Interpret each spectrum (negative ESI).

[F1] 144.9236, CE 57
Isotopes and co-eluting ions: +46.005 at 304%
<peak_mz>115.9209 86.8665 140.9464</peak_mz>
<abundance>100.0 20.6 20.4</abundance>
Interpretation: Reads as inorganic or metal-containing ion. This scan alone may not settle the call. tR 10.9 min.

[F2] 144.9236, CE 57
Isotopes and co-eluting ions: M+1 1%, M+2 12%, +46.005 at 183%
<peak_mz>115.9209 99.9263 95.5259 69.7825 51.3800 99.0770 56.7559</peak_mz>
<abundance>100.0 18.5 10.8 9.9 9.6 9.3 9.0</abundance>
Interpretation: Reads as inorganic or metal-containing ion. tR 10.7 min.

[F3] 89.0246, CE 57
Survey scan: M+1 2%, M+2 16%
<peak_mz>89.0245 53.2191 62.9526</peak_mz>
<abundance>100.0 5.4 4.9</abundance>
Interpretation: Composition C3H5O3-; not identified further. This scan alone may not settle the call. tR 10.8 min.

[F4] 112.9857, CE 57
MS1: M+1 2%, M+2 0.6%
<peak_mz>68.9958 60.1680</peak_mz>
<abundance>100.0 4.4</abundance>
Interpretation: [M-H]- of C2HF3O2, probably Trifluoroacetic acid, O=C(O)C(F)(F)F. Likely class: Carboxylic acids and derivatives. This scan alone may not settle the call. tR 10.7 min.
Chance of each structure for C2HF3O2 [M-H]-: Trifluoroacetic acid, O=C(O)C(F)(F)F: 0.77 | none of these: 0.23

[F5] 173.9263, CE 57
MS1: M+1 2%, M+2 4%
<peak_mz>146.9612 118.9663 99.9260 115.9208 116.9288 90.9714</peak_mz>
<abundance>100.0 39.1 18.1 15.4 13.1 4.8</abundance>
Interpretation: Reads as inorganic or metal-containing ion. tR 10.7 min.

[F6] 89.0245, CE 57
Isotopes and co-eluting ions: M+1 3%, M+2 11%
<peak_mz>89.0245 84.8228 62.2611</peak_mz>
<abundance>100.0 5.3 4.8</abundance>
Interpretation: Composition C3H5O3-; not identified further. This scan alone may not settle the call. tR 10.9 min.

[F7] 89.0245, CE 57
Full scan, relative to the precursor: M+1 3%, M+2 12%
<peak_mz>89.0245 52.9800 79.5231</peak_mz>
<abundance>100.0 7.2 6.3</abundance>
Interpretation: Best ion formula, uncertain: C3H5O3-. This scan alone may not settle the call. tR 10.7 min.

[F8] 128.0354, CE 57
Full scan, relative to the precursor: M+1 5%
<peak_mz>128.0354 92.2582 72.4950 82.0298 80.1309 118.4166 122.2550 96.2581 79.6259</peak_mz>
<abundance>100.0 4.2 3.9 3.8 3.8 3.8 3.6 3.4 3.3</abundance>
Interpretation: Composition C5H6NO3-; not identified further. This scan alone may not settle the call. tR 10.8 min.

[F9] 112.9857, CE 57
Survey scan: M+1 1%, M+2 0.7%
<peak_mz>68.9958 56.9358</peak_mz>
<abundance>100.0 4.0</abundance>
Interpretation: [M-H]- of C2HF3O2, probably Trifluoroacetic acid, O=C(O)C(F)(F)F. This scan alone may not settle the call. tR 10.9 min.
Chance of each structure for C2HF3O2 [M-H]-: Trifluoroacetic acid, O=C(O)C(F)(F)F: 0.76 | none of these: 0.24

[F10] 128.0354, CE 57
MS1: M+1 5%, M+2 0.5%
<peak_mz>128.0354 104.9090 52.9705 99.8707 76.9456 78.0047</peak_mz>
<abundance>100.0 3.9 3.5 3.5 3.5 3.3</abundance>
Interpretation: Composition C5H6NO3-; not identified further. tR 10.9 min.

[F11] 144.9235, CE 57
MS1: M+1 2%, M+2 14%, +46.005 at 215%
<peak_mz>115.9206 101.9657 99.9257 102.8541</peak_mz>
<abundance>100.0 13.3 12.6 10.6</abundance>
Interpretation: Reads as inorganic or metal-containing ion. tR 10.8 min.

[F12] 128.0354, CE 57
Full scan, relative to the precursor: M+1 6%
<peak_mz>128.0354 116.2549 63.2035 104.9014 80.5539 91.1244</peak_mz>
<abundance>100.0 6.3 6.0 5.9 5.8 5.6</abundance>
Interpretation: Composition C5H6NO3-; not identified further. This scan alone may not settle the call. tR 10.7 min.

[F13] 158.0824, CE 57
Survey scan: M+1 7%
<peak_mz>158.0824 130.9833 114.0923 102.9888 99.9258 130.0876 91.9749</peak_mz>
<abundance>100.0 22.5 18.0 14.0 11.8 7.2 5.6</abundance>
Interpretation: Likely formula C7H13NO3 ([M-H]-, ion C7H12NO3-). tR 10.8 min.

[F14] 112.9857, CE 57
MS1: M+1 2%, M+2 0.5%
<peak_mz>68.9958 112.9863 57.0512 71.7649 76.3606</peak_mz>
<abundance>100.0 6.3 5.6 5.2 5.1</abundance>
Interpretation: [M-H]- of C2HF3O2, probably Trifluoroacetic acid, O=C(O)C(F)(F)F. Likely class: Carboxylic acids and derivatives. tR 10.8 min.
Chance of each structure for C2HF3O2 [M-H]-: Trifluoroacetic acid, O=C(O)C(F)(F)F: 0.80 | none of these: 0.20

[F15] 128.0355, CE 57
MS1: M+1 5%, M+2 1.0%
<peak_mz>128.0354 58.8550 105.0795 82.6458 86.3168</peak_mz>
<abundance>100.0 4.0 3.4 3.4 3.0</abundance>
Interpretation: Best ion formula, uncertain: C5H6NO3-. This scan alone may not settle the call. tR 10.9 min.

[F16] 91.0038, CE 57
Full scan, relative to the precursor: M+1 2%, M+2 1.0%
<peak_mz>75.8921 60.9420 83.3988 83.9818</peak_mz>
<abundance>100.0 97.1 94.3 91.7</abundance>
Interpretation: Best ion formula, uncertain: C2H3O4-. Much of the strong signal is not assigned to this ion. tR 10.9 min.

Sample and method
Organism listed for the study: Eggerthella lenta
Mass spectrometer: Thermo Q Exactive HF hybrid Orbitrap
This injection: chromatography: HILIC; ACQUITY UPLC BEH Amide (150 x 2.1mm,1.7um); material: Bacterial culture supernatant; strain: c
Project: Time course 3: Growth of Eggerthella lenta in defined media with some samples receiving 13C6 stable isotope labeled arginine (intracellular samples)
